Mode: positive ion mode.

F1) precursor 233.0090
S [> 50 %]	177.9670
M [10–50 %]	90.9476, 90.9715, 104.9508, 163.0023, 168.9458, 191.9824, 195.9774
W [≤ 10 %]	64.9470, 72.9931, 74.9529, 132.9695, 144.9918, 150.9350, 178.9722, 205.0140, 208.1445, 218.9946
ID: Reads as inorganic or metal-containing ion. Eluted at 0.3 min.

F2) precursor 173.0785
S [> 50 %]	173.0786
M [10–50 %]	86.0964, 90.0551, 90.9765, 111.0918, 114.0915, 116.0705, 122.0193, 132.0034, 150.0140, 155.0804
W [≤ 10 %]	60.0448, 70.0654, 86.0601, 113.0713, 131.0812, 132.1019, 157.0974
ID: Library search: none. No confident formula. Eluted at 0.4 min.

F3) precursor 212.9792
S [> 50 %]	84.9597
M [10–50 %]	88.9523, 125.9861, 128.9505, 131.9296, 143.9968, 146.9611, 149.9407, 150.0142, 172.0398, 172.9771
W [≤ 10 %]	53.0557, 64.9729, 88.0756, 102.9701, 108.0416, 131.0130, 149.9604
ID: Reads as inorganic or metal-containing ion. Eluted at 1.6 min.

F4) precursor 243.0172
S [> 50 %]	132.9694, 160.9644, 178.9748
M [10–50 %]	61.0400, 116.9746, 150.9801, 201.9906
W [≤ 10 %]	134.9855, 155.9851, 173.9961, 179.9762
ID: Reads as inorganic or metal-containing ion. Eluted at 1.8 min.

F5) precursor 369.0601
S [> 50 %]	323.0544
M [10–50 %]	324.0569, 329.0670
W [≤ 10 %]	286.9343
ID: Ion formula probably C19H13O8+. Eluted at 1.9 min.
Peaks: 323.0544 C18H11O6+ loss of CH2O2

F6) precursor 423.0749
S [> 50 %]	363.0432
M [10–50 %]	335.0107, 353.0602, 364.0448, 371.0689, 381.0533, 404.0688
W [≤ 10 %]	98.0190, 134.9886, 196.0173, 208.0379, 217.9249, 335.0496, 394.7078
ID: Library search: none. Formula candidates: C20H15N4O5S+ (score 0.12, explains 77%). Eluted at 2.0 min.

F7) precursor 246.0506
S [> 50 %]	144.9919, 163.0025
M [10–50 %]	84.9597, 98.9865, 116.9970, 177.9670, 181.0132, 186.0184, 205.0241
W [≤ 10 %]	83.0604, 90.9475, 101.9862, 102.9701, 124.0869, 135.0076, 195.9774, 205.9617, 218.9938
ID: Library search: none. No confident formula. Eluted at 2.0 min.

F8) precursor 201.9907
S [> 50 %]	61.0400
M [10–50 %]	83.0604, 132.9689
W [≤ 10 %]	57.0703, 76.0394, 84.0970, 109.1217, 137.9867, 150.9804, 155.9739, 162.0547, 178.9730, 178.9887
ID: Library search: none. No confident formula. Eluted at 2.2 min.

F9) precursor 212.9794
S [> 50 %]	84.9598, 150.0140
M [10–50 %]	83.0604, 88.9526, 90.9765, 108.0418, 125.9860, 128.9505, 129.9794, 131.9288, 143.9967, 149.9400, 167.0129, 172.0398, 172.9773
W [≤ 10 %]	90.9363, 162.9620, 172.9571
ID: Reads as inorganic or metal-containing ion. A better scan would help confirm this. Eluted at 2.3 min.

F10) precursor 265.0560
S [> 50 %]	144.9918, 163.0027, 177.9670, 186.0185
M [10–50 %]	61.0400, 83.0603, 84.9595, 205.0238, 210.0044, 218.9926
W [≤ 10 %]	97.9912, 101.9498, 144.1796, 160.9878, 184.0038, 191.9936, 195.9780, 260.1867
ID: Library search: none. Formula candidates: C6H15N2NaO6P+ (score 0.13, explains 49%). Eluted at 2.4 min.

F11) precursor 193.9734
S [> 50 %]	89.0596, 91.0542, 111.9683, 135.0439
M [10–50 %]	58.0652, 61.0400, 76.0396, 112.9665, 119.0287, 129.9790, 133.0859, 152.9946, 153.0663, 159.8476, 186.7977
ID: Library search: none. No confident formula. Eluted at 3.0 min.

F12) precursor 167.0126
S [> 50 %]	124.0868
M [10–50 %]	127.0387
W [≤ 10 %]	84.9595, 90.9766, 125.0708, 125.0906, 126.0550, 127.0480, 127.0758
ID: Likely iron adduct ion: FeC5H12ONa+. A better scan would help confirm this. Eluted at 3.0 min.

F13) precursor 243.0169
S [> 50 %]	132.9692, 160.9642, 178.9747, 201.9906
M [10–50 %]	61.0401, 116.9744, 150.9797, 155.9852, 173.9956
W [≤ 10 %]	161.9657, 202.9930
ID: Reads as inorganic or metal-containing ion. Eluted at 3.0 min.

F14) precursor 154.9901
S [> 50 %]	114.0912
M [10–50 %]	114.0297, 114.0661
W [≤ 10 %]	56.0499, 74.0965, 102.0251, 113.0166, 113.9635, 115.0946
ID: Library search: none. No confident formula. Eluted at 3.2 min.

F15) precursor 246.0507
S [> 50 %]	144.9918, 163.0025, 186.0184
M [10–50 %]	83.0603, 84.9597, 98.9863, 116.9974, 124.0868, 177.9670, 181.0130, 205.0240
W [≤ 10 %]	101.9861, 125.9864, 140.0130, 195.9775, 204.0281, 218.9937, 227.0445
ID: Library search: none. No confident formula. Eluted at 3.4 min.

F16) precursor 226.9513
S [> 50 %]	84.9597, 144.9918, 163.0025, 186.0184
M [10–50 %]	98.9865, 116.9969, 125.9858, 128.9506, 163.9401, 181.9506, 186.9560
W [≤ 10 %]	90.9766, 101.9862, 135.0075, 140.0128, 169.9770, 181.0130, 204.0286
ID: Reads as inorganic or metal-containing ion. Eluted at 3.7 min.

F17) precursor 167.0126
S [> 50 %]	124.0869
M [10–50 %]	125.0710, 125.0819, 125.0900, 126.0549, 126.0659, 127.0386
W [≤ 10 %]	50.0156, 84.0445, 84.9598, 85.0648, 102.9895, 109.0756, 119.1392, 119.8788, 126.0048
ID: Likely iron adduct ion: FeC5H12ONa+. A better scan would help confirm this. Eluted at 3.7 min.

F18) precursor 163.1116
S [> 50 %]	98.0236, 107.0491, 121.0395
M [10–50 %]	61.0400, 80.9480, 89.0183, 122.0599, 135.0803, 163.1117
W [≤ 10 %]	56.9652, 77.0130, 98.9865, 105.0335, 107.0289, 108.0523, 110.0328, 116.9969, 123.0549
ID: Ion formula probably C11H15O+. Much of the strong signal is not assigned to this ion. Eluted at 3.7 min.

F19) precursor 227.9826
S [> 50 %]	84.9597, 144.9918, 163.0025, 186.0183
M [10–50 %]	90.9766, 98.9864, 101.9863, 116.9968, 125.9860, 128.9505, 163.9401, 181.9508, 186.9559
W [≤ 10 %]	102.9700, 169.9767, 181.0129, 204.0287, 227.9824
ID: Reads as inorganic or metal-containing ion. Eluted at 3.7 min.

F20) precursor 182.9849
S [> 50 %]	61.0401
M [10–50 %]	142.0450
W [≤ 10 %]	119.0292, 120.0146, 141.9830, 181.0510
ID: Reads as inorganic or metal-containing ion. A better scan would help confirm this. Eluted at 4.1 min.

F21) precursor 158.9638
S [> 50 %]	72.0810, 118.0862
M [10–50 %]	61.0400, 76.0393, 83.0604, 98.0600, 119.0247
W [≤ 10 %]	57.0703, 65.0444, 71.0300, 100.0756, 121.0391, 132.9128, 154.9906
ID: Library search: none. No confident formula. Eluted at 4.6 min.

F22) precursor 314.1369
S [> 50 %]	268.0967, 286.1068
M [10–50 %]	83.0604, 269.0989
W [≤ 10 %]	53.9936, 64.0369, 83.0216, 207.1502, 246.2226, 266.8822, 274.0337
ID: Likely Coumarin 314, CCOC(=O)c1cc2cc3c4c(c2oc1=O)CCCN4CCC3 (C18H19NO4, [M+H]+). Eluted at 4.6 min.
Structure candidates for C18H19NO4 [M+H]+, most likely first: Coumarin 314, CCOC(=O)c1cc2cc3c4c(c2oc1=O)CCCN4CCC3, p=0.84; other, p=0.16
Peaks: 268.0967 C16H14NO3+ loss of C2H6O; 286.1068 C16H16NO4+ loss of C2H4

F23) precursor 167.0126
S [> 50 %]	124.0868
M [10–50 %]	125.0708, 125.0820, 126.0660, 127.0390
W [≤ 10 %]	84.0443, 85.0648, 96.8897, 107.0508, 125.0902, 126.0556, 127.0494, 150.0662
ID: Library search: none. No confident formula. Eluted at 4.7 min.

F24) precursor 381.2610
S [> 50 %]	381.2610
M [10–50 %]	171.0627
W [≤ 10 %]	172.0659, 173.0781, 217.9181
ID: Ion formula probably C20H38NaO5+. Eluted at 4.8 min.
Peaks: 171.0627 C6H12NaO4+; 173.0781 C6H14NaO4+; 381.2610 C20H38NaO5+ precursor

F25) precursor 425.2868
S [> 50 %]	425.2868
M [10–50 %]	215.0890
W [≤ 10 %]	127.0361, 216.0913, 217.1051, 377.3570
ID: Ion C22H42NaO6+, likely [M+Na]+ of C22H42O6; structure open. Eluted at 4.8 min.
Peaks: 215.0890 C8H16NaO5+; 217.1051 C8H18NaO5+; 425.2868 C22H42NaO6+ precursor

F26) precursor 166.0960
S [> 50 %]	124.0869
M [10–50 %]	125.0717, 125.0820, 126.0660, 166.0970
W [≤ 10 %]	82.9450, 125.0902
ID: Ion C8H12N3O+, likely [M+H]+ of C8H11N3O; structure open. Eluted at 5.8 min.
Structure candidates for C8H11N3O [M+H]+, most likely first: CC(=O)Nc1ccc(C)c(N)n1 (in silico), p=0.08; CC(=O)Nc1cc(C)cc(N)n1 (in silico), p=0.04; CC(=O)Nc1nc(N)ccc1C (in silico), p=0.03; other, p=0.85
Peaks: 124.0869 C6H10N3+ loss of C2H2O; 125.0717 C6H9N2O+ loss of C2H3N; 126.0660 C5H8N3O+ loss of C3H4; 166.0970 C8H12N3O+ precursor

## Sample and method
Instrument: Q Exactive
Study design: Rat plasma and urine were profiled by untargeted LC-MS/MS to study gut microbiome metabolites that are cleared by renal organic anion transporters. The runs include plasma and urine samples from rats, blanks, standard mixes, resuspension solvent and wash runs.
Method: C18 RP-UHPLC, Q Exactive, positive mode
Run type: blank
Accession: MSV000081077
